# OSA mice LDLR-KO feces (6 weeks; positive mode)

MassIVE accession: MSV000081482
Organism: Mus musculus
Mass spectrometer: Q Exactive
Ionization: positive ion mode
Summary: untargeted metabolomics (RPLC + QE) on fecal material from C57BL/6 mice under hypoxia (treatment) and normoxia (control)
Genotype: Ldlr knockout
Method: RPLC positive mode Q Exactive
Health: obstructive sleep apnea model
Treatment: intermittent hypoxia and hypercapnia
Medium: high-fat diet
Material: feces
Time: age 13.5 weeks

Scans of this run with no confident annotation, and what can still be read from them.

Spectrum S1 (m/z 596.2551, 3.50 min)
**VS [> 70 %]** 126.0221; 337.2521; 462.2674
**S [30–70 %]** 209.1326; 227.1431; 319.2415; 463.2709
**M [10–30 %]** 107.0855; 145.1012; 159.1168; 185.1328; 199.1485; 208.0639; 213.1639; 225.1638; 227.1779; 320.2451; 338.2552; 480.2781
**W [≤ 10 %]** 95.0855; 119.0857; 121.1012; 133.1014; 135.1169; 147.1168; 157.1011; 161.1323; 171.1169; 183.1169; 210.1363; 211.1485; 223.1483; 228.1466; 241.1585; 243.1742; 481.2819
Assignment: [M+H]+ of C26H45NO10S2; a weak lead is 3-Sulfocholyltaurine, CC(CCC(=O)NCCS(=O)(=O)O)C1CCC2C3C(O)CC4CC(OS(=O)(=O)O)CCC4(C)C3CC(O)C12C or something close to it. Class: Steroids and steroid derivatives. Confidence 0.52.
Structure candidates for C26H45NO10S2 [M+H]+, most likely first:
- 3-Sulfocholyltaurine, CC(CCC(=O)NCCS(=O)(=O)O)C1CCC2C3C(O)CC4CC(OS(=O)(=O)O)CCC4(C)C3CC(O)C12C, p=17%
- CC(CCC(=O)NCCS(=O)(=O)O)C1CCC2C3C(OS(=O)(=O)O)CC4CC(O)CCC4(C)C3CC(O)C12C, p=9%
- CC(CCC(=O)NCCS(=O)(=O)O)C1CCC2C3C(OS(=O)(=O)O)C(O)C4CC(O)CCC4(C)C3CCC12C, p=5%
- something else, p=69%
Fragment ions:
- 95.0855 C7H11+
- 107.0855 C8H11+
- 119.0857 C9H11+
- 121.1012 C9H13+
- 126.0221 C2H8NO3S+
- 133.1014 C10H13+
- 135.1169 C10H15+
- 145.1012 C11H13+
- 147.1168 C11H15+
- 157.1011 C12H13+
- 159.1168 C12H15+
- 161.1323 C12H17+
- 171.1169 C13H15+
- 183.1169 C14H15+
- 185.1328 C14H17+
- 199.1485 C15H19+
- 208.0639 C7H14NO4S+
- 209.1326 C16H17+
- 211.1485 C16H19+
- 213.1639 C16H21+
- 223.1483 C17H19+
- 225.1638 C17H21+
- 227.1431 C16H19O+
- 241.1585 C17H21O+
- 243.1742 C17H23O+
- 319.2415 C24H31+
- 337.2521 C24H33O+
- 462.2674 C22H40NO9+ (C4H6OS2 lost)
- 480.2781 C22H42NO10+ (C4H4S2 lost)

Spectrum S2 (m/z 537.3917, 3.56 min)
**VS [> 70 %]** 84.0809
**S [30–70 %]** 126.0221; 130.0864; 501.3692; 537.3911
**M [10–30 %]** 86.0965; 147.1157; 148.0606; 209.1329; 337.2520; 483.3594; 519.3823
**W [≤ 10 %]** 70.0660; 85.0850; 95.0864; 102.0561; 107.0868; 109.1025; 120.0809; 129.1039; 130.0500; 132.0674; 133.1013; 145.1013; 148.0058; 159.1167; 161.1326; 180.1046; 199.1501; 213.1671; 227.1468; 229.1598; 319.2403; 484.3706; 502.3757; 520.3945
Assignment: Tentative composition C30H53N2O6+. Confidence 0.55.
Structure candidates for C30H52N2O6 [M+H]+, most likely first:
- Lys-CA, CC(CCC(=O)NC(CCCCN)C(=O)O)C1CCC2C3C(O)CC4CC(O)CCC4(C)C3CC(O)C12C, p=7%
- Lys-bMCA, CC(CCC(=O)NC(CCCCN)C(=O)O)C1CCC2C3C(O)C(O)C4CC(O)CCC4(C)C3CCC12C (in silico), p=7%
- something else, p=86%
Fragment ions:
- 70.0660 C4H8N+
- 84.0809 C5H10N+
- 86.0965 C5H12N+
- 95.0864 C7H11+
- 120.0809 C8H10N+
- 130.0500 C5H8NO3+
- 130.0864 C6H12NO2+
- 133.1013 C10H13+
- 145.1013 C11H13+
- 148.0606 C5H10NO4+
- 159.1167 C12H15+
- 161.1326 C12H17+
- 209.1329 C16H17+
- 229.1598 C16H21O+
- 319.2403 C19H31N2O2+
- 483.3594 C30H47N2O3+ (3 H2O lost)
- 501.3692 C30H49N2O4+ (2 H2O lost)
- 519.3823 C30H51N2O5+ (H2O lost)
- 537.3911 precursor

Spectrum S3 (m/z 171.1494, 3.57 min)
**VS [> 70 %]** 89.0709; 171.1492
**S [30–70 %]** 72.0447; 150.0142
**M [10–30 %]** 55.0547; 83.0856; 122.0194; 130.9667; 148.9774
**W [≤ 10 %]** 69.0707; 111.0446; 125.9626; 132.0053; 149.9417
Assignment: [M+H]+ of C9H18N2O; best candidate, uncertain: 3-Cyclohexyl-1,1-dimethylurea, CN(C)C(=O)NC1CCCCC1. Confidence 0.62.
Structure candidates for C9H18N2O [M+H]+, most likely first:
- 3-Cyclohexyl-1,1-dimethylurea, CN(C)C(=O)NC1CCCCC1, p=62%
- something else, p=38%
Fragment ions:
- 55.0547 C4H7+ (C5H12N2O lost)
- 69.0707 C5H9+ (C4H10N2O lost)
- 72.0447 C3H6NO+ (C6H13N lost)
- 83.0856 C6H11+ (C3H8N2O lost)
- 89.0709 C3H9N2O+ (C6H10 lost)
- 171.1492 precursor

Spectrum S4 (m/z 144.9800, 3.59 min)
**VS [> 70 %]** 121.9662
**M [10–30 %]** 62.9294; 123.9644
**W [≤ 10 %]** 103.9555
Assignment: Reads as inorganic or metal-containing ion. Confidence 0.80.

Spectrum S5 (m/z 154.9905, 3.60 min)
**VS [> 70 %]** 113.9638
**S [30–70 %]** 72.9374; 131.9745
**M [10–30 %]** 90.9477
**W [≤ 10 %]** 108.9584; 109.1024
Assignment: Reads as inorganic or metal-containing ion. Confidence 0.80.

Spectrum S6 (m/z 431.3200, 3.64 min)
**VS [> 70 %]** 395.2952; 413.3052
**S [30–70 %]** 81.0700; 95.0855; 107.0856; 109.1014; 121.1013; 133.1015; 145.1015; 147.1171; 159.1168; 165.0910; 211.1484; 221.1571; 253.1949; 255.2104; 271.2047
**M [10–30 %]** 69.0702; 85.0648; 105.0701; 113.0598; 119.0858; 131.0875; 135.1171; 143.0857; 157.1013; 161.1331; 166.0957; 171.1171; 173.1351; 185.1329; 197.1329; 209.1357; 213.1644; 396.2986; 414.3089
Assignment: By mass alone: 171.1171 C13H15+, 161.1331 C12H17+, 159.1168 C12H15+, 157.1013 C12H13+, 147.1171 C11H15+, 145.1015 C11H13+, 143.0857 C11H11+, 135.1171 C10H15+, 133.1015 C10H13+, 121.1013 C9H13+, 119.0858 C9H11+, 109.1014 C8H13+, 107.0856 C8H11+, 105.0701 C8H9+, 95.0855 C7H11+, 81.0700 C6H9+, 69.0702 C5H9+. No confident formula. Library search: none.

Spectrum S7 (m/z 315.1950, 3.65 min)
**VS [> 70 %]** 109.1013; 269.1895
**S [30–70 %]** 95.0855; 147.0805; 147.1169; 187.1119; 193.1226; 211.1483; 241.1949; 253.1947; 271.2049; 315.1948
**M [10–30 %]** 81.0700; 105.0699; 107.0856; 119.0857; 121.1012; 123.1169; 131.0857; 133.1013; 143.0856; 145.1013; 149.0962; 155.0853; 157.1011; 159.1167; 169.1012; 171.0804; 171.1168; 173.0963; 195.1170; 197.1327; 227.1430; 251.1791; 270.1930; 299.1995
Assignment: Mass differences fit CO2 to 271.2049, CH2O2 to 269.1895, CH2O2 + H2O to 251.1791, C2H2O3 to 241.1949. By mass alone: 171.1168 C13H15+, 169.1012 C13H13+, 159.1167 C12H15+, 157.1011 C12H13+, 155.0853 C12H11+, 147.1169 C11H15+, 145.1013 C11H13+, 143.0856 C11H11+, 133.1013 C10H13+, 131.0857 C10H11+, 123.1169 C9H15+, 121.1012 C9H13+, 119.0857 C9H11+, 109.1013 C8H13+, 107.0856 C8H11+, 105.0699 C8H9+, 95.0855 C7H11+, 81.0700 C6H9+. No confident formula. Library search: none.

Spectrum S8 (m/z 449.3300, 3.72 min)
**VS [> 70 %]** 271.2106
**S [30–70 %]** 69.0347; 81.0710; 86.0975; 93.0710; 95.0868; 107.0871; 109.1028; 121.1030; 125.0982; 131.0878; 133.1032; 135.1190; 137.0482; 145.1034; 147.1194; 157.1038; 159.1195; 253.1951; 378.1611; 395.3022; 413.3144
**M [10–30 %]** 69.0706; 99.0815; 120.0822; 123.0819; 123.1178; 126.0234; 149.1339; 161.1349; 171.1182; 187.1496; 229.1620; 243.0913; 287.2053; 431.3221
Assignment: By mass alone: 123.1178 C9H15+, 99.0815 C6H11O+, 86.0975 C5H12N+, 69.0706 C5H9+. No confident formula. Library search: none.
